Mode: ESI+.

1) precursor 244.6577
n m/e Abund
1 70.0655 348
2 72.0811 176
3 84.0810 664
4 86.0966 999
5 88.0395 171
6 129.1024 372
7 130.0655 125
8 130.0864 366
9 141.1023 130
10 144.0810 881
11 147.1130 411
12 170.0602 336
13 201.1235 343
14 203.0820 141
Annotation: Formula: undetermined. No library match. It comes off at 7.4 min.

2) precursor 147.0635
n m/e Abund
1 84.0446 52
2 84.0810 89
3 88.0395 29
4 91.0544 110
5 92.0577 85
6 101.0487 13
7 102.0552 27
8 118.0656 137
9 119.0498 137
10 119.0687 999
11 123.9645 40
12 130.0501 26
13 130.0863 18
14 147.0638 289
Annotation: The ion is C9H8NO+. What was isolated is the M+1 isotope of that ion. It comes off at 7.5 min.

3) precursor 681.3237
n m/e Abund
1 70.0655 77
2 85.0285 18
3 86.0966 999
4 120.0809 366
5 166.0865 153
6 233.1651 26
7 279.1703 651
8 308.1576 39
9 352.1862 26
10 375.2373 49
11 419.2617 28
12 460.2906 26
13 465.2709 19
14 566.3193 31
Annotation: Low-mass fragments fit 120.0809 C8H10N+, 86.0966 C5H12N+, 70.0655 C4H8N+. Often a marker: 120.0809 (phenylalanine immonium), 86.0966 (leucine or isoleucine immonium); isomers are possible. Formula: undetermined. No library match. It comes off at 8.1 min.

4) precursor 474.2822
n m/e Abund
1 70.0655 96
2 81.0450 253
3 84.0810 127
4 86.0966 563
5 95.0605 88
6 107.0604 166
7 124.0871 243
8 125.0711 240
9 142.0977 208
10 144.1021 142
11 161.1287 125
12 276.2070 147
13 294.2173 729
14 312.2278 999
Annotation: Low-mass fragments fit 161.1287 C7H17N2O2+, 144.1021 C7H14NO2+, 142.0977 C6H12N3O+, 125.0711 C6H9N2O+, 124.0871 C6H10N3+, 107.0604 C6H7N2+, 95.0605 C5H7N2+, 86.0966 C5H12N+, 84.0810 C5H10N+, 81.0450 C4H5N2+, 70.0655 C4H8N+. Often a marker: 86.0966 (leucine or isoleucine immonium); isomers are possible. Ranked ion formulas (unconfirmed): C22H40N3O8+ 0.09. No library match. It comes off at 7.7 min.

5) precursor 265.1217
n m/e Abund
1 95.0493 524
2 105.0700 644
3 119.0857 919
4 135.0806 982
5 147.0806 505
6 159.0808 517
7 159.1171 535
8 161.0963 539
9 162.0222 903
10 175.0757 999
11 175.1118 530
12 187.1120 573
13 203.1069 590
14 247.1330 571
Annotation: Low-mass fragments fit 159.1171 C12H15+, 135.0806 C9H11O+, 119.0857 C9H11+, 105.0700 C8H9+, 95.0493 C6H7O+. Formula: undetermined. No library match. It comes off at 7.9 min.

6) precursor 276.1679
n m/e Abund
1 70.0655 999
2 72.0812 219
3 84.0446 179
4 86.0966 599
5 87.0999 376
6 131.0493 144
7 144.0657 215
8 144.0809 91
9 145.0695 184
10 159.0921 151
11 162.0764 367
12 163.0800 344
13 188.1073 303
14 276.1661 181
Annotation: Low-mass fragments fit 86.0966 C5H12N+, 84.0446 C4H6NO+, 72.0812 C4H10N+, 70.0655 C4H8N+. Often a marker: 86.0966 (leucine or isoleucine immonium), 84.0446 (glutamate or glutamine fragment), 70.0655 (proline immonium); isomers are possible. Formula: undetermined. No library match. It comes off at 7.5 min.

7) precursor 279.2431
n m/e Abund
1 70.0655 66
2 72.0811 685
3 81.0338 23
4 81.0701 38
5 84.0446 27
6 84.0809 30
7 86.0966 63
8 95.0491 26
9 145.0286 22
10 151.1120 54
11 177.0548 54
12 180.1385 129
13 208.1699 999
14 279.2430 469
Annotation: Low-mass fragments fit 151.1120 C10H15O+, 86.0966 C5H12N+, 72.0811 C4H10N+, 70.0655 C4H8N+. Ranked ion formulas (unconfirmed): C17H31N2O+ 0.49. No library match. It comes off at 7.8 min.

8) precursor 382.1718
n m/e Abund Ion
1 70.0655 72 C4H8N+
2 85.0286 45 C4H5O2+
3 86.0966 67 C5H12N+
4 90.0551 623 C3H8NO2+
5 98.0237 52 C4H4NO2+
6 99.0805 63 C6H11O+
7 110.0714 93
8 116.0343 100 C4H6NO3+
9 124.0758 79 C7H10NO+
10 142.0865 49 C7H12NO2+
11 156.0770 80
12 184.0971 171 C9H14NO3+
13 202.1075 260 C9H16NO4+
14 220.1184 999 C9H18NO5+
Annotation: Tentatively CC(C)(COC1OC(CO)C(O)C(O)C1O)C(O)C(=O)NCCC(=O)O or a related isomer (C15H27NO10, [M+H]+). Estimated probability 0.67. It comes off at 7.5 min.
Possible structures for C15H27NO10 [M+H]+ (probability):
  23% CC(C)(COC1OC(CO)C(O)C(O)C1O)C(O)C(=O)NCCC(=O)O
  77% none of these

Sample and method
Organism or sample type: Solanum lycopersicum
MS platform: Q Exactive
This injection: method: Scherzo column, positive ESI, Q Exactive; extract: methanol-water (1:1); material: Locular Tissue
Data set: Tomato Endophyte Positive Mode
